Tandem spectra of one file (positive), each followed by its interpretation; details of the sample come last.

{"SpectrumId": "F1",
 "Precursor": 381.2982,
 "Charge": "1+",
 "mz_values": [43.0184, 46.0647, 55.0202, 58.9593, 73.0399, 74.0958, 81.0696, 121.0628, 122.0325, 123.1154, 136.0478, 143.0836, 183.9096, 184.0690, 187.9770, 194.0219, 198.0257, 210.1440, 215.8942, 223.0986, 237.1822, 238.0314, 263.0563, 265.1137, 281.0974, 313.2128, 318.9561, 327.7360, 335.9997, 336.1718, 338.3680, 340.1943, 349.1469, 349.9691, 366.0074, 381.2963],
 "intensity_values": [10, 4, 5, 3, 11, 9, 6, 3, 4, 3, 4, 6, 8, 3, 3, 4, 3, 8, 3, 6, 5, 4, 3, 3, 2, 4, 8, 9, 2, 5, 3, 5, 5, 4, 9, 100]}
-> Fragments with one fitting formula: 81.0696 C6H9+, 73.0399 C2H5N2O+, 46.0647 C2H8N+. No confident formula. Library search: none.

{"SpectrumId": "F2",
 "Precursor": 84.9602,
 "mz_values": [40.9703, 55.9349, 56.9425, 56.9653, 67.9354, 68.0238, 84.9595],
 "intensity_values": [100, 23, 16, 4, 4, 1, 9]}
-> Likely inorganic or metal-containing ion.

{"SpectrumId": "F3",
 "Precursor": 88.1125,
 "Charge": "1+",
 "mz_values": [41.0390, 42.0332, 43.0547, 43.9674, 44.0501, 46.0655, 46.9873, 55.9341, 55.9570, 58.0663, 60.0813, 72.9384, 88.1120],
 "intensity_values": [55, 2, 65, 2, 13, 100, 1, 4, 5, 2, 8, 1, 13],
 "ion": ["C3H5+ (loss of C2H9N)", "", "C3H7+ (loss of C2H7N)", "", "C2H6N+ (loss of C3H8)", "C2H8N+ (loss of C3H6)", "", "", "", "", "C3H10N+ (loss of C2H4)", "", "precursor"]}
-> Ion C5H14N+, likely [M+H]+ of C5H13N; structure open.
Ranked candidates for C5H13N [M+H]+: N-ethylpropan-1-amine, CCCNCC 0.16; N,N-dimethylpropan-1-amine, CCCN(C)C 0.08; N-ethylpropan-2-amine, CCNC(C)C 0.04; methanidyl-methyl-propan-2-ylazanium, [CH2-][NH+](C)C(C)C 0.03; other 0.69

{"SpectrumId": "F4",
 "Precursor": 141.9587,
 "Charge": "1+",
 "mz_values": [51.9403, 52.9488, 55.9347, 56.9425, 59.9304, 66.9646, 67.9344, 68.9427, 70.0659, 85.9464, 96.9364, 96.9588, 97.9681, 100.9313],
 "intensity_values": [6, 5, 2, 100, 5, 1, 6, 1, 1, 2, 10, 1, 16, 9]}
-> Likely inorganic or metal-containing ion.

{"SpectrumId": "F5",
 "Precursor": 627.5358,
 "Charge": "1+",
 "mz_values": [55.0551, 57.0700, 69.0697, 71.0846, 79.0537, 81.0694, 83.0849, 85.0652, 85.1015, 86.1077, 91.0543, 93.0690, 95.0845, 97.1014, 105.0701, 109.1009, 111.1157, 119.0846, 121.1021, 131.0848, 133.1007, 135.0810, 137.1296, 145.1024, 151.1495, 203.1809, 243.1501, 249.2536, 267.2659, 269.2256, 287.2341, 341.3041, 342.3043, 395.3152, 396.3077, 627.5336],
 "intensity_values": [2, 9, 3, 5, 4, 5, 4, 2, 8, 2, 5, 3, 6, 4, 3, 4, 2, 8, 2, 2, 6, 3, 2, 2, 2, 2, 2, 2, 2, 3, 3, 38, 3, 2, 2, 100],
 "ion": ["C4H7+", "C4H9+", "C5H9+", "C5H11+", "C6H7+", "C6H9+", "C6H11+", "C5H9O+", "C6H13+", "", "C7H7+", "C7H9+", "C7H11+", "C7H13+", "C8H9+", "C8H13+", "", "C9H11+", "", "C10H11+", "C10H13+", "C9H11O+", "", "", "", "", "", "", "", "C20H29+", "", "C21H41O3+", "", "C24H43O4+", "", "precursor"]}
-> Ion formula probably C41H71O4+.

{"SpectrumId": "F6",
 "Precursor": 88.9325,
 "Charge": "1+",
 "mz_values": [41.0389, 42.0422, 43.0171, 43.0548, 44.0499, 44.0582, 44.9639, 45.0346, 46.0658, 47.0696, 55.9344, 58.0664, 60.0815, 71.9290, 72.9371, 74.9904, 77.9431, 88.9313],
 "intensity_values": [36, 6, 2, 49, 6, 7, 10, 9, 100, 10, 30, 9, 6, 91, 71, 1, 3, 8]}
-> Likely iron adduct ion: FeHO2+.

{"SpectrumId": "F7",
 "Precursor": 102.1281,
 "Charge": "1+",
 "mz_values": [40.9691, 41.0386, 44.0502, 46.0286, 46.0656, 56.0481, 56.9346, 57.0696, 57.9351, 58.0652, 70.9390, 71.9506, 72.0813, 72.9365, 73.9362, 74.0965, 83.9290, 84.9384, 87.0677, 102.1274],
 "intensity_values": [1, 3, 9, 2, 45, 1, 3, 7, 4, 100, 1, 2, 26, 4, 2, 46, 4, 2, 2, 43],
 "ion": ["", "", "C2H6N+ (loss of C4H10)", "", "C2H8N+ (loss of C4H8)", "", "", "C4H9+ (loss of C2H7N)", "", "C3H8N+ (loss of C3H8)", "", "", "C4H10N+ (loss of C2H6)", "", "", "C4H12N+ (loss of C2H4)", "", "", "", "precursor"]}
-> Likely Triethylamine, CCN(CC)CC (C6H15N, [M+H]+).
Ranked candidates for C6H15N [M+H]+: Triethylamine, CCN(CC)CC 0.80; other 0.20

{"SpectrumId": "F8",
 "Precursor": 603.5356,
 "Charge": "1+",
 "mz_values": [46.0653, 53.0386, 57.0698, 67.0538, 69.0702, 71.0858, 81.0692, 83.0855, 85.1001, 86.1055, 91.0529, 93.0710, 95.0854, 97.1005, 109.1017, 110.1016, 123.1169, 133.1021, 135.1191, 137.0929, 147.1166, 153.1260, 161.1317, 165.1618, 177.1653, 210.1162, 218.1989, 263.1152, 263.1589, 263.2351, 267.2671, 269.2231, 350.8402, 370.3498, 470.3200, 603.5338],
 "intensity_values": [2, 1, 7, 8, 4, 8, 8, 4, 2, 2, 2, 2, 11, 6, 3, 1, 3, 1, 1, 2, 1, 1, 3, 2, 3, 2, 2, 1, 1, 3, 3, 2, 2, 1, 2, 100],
 "ion": ["", "C4H5+", "C4H9+", "C5H7+", "C5H9+", "C5H11+", "C6H9+", "C6H11+", "C6H13+", "", "", "", "C7H11+", "C7H13+", "C8H13+", "", "C9H15+", "", "", "", "C11H15+", "", "C12H17+", "", "", "", "", "", "", "", "C18H35O+", "", "", "", "", "precursor"]}
-> Ion formula probably C39H71O4+.

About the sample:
Organism: Homo sapiens
Acquired on: 6545 Q-TOF LC/MS
Study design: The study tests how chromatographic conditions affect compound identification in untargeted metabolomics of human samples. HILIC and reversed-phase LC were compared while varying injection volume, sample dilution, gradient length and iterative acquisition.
Run details: dose: 05 uL injection
Project: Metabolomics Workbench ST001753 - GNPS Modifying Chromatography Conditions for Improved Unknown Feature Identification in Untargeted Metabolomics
